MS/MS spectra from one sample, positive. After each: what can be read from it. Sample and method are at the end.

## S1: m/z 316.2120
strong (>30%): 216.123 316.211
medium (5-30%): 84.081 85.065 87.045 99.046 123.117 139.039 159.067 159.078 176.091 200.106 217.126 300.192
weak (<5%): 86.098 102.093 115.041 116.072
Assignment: Likely formula C16H29NO5 ([M+H]+, ion C16H30NO5+). Estimated probability 0.71. tR 1.5 min.
Peaks:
- 84.081 = C5H10N+
- 85.065 = C5H9O+
- 87.045 = C4H7O2+
- 123.117 = C9H15+
- 139.039 = C7H7O3+
- 176.091 = C7H14NO4+
- 216.123 = C10H18NO4+
- 316.211 = C16H30NO5+ (precursor)
Ranked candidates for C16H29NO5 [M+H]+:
- COC(=O)CCC(=O)OCCN1C(C)(C)CC(O)CC1(C)C (0.42)
- other (0.58)

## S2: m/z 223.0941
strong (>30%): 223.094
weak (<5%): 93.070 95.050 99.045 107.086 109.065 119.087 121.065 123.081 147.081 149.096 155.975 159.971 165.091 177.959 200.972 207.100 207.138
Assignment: Likely formula C10H16O4 ([M+Na]+, ion C10H16NaO4+). tR 1.7 min.

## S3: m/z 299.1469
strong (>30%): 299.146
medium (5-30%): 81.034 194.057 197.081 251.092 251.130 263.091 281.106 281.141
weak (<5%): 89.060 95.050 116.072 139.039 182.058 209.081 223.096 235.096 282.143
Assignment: Fragments with one fitting formula: 95.050 C6H7O+, 89.060 C4H9O2+, 81.034 C5H5O+. Often a marker: 89.060 (polyethylene glycol unit); isomers are possible. tR 1.7 min.

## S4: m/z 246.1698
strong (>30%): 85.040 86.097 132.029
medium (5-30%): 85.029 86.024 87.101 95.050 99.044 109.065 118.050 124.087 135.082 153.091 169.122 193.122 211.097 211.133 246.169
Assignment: The ion is C12H24NO4+. A better scan would help confirm this. Estimated probability 0.97. tR 1.8 min.
Peaks:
- 85.029 = C4H5O2+
- 95.050 = C6H7O+
- 99.044 = C5H7O2+
- 109.065 = C7H9O+
- 153.091 = C9H13O2+ (C3H11NO2 lost)
- 169.122 = C10H17O2+ (C2H7NO2 lost)
- 193.122 = C12H17O2+ (2 H2O + NH3 lost)
- 211.133 = C12H19O3+ (H2O + NH3 lost)
- 246.169 = C12H24NO4+ (precursor)

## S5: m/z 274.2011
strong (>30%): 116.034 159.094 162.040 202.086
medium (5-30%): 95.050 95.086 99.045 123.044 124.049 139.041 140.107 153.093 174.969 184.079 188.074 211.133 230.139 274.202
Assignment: Tentative composition C14H28NO4+. A better scan would help confirm this. Much of the strong signal is not assigned to this ion. tR 1.8 min.

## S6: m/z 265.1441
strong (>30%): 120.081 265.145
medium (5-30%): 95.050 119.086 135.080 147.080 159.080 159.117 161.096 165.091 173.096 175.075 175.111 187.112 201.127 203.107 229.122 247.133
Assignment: Mass differences fit CH2O2 + H2O to 201.127, C6H10O4 to 119.086. Fragments with one fitting formula: 159.117 C12H15+, 120.081 C8H10N+, 119.086 C9H11+, 95.050 C6H7O+. Often a marker: 120.081 (phenylalanine immonium); isomers are possible. Ranked ion formulas (unconfirmed): C16H17N4+ (score 0.13, explains 51%). tR 1.5 min.

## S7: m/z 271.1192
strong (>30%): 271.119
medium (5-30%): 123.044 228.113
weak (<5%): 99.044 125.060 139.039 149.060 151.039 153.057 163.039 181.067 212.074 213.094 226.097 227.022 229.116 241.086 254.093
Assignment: Mass differences fit HNCO to 228.113, CH3NO to 226.097. Ranked ion formulas (unconfirmed): C14H15N4O2+ (score 0.89, explains 54%). The first would be C14H14N4O2 as [M+H]+. Assuming C14H15N4O2+: fragments: 254.093 C14H12N3O2+, 228.113 C13H14N3O+, 226.097 C13H12N3O+, 149.060 C9H9O2+, 125.060 C7H9O2+, 123.044 C7H7O2+, 99.044 C5H7O2+. tR 1.7 min.

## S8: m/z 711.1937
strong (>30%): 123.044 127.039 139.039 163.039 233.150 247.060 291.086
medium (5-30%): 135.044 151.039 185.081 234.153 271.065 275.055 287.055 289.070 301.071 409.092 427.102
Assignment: Likely formula C35H34O16 ([M+H]+, ion C35H35O16+). Likely class: Flavonoids. Estimated probability 0.95. tR 1.8 min.
Peaks:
- 123.044 = C7H7O2+
- 127.039 = C6H7O3+
- 135.044 = C8H7O2+
- 139.039 = C7H7O3+
- 151.039 = C8H7O3+
- 163.039 = C9H7O3+
- 185.081 = C9H13O4+
- 247.060 = C13H11O5+
- 275.055 = C14H11O6+
- 287.055 = C15H11O6+
- 289.070 = C15H13O6+
- 291.086 = C15H15O6+
- 301.071 = C16H13O6+
- 409.092 = C22H17O8+
- 427.102 = C22H19O9+
Ranked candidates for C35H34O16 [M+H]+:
- Oc1cc(O)c2c(c1)OC(c1ccc(O)c(O)c1)C(OC1OCC(O)C(O)C1O)C2c1c(O)cc(O)c2c1OC(c1ccc(O)c(O)c1)C(O)C2 (in silico) (0.16)
- Oc1cc(O)c2c(c1)OC(c1ccc(O)c(O)c1)C(O)C2c1c(OC2OCC(O)C(O)C2O)cc(O)c2c1OC(c1ccc(O)c(O)c1)C(O)C2 (0.06)
- other (0.78)

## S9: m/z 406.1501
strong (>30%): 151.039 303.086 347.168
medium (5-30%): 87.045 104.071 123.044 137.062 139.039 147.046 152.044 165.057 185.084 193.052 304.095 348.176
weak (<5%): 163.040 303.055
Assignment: Likely formula C20H23NO8 ([M+H]+, ion C20H24NO8+). Estimated probability 0.75. tR 1.7 min.
Peaks:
- 87.045 = C4H7O2+
- 104.071 = C4H10NO2+
- 123.044 = C7H7O2+
- 139.039 = C7H7O3+
- 151.039 = C8H7O3+
- 163.040 = C9H7O3+
- 303.086 = C16H15O6+
- 304.095 = C16H16O6+•
Ranked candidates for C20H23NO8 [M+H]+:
- O=C(O)CCCNCc1c(O)cc(O)c2c1OC(c1ccc(O)c(O)c1)C(O)C2 (in silico) (0.14)
- other (0.86)

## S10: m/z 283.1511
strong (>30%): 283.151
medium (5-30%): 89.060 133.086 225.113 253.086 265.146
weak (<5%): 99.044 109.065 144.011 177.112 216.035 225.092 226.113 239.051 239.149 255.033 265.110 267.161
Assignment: Tentative composition C13H24NaO5+. Estimated probability 0.53. tR 1.6 min.
Peaks:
- 89.060 = C4H9O2+
- 99.044 = C5H7O2+
- 109.065 = C7H9O+
- 133.086 = C6H13O3+
- 177.112 = C8H17O4+
- 283.151 = C13H24NaO5+ (precursor)

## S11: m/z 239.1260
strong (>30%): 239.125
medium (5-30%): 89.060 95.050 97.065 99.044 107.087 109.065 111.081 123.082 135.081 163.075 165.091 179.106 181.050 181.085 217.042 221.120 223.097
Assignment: Tentative composition C11H20NaO4+. A better scan would help confirm this. tR 1.8 min.

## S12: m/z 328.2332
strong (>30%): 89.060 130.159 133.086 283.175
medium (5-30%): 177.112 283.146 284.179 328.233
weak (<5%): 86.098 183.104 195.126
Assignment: Tentative composition C14H34NO7+. Likely class: Organooxygen compounds. A better scan would help confirm this. Estimated probability 0.84. tR 1.5 min.
Peaks:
- 89.060 = C4H9O2+
- 133.086 = C6H13O3+
- 177.112 = C8H17O4+
- 283.175 = C12H27O7+ (C2H7N lost)
- 328.233 = C14H34NO7+ (precursor)

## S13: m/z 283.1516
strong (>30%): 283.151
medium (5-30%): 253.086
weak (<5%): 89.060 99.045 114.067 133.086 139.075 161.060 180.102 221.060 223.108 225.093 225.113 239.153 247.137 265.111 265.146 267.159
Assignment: Tentative composition C13H24NaO5+. tR 1.7 min.

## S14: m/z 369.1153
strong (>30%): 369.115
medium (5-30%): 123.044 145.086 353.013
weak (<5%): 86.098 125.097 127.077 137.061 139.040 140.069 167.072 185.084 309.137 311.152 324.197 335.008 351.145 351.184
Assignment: Fragments with one fitting formula: 137.061 C8H9O2+. tR 1.8 min.

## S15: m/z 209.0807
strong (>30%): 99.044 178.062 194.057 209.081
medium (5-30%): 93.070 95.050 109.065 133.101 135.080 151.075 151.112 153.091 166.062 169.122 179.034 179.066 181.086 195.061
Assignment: Likely formula C11H12O4 ([M+H]+, ion C11H13O4+). Estimated probability 0.82. tR 1.8 min.
Peaks:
- 93.070 = C7H9+
- 95.050 = C6H7O+
- 99.044 = C5H7O2+
- 109.065 = C7H9O+
- 135.080 = C9H11O+ (C2H2O3 lost)
- 151.075 = C9H11O2+ (C2H2O2 lost)
- 153.091 = C9H13O2+ (C2O2 lost)
- 166.062 = C9H10O3+•
- 178.062 = C10H10O3+•
- 179.034 = C9H7O4+ (C2H6 lost)
- 181.086 = C10H13O3+ (CO lost)
- 194.057 = C10H10O4+•
- 209.081 = C11H13O4+ (precursor)
Ranked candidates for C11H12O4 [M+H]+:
- 4,6,7-trimethoxy-1-benzofuran, COc1cc(OC)c2ccoc2c1OC (0.21)
- 4,5,7-trimethoxy-2-benzofuran, COc1cc(OC)c2cocc2c1OC (0.04)
- 4,5,6-trimethoxy-1-benzofuran, COc1cc2occc2c(OC)c1OC (0.04)
- other (0.71)

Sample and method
Listed for the study as a whole: Homo sapiens, environmental samples
Instrument: Orbitrap (Q-Exactive)
Preparation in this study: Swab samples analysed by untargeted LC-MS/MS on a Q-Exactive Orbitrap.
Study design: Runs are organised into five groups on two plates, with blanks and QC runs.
This injection: material: swab
MassIVE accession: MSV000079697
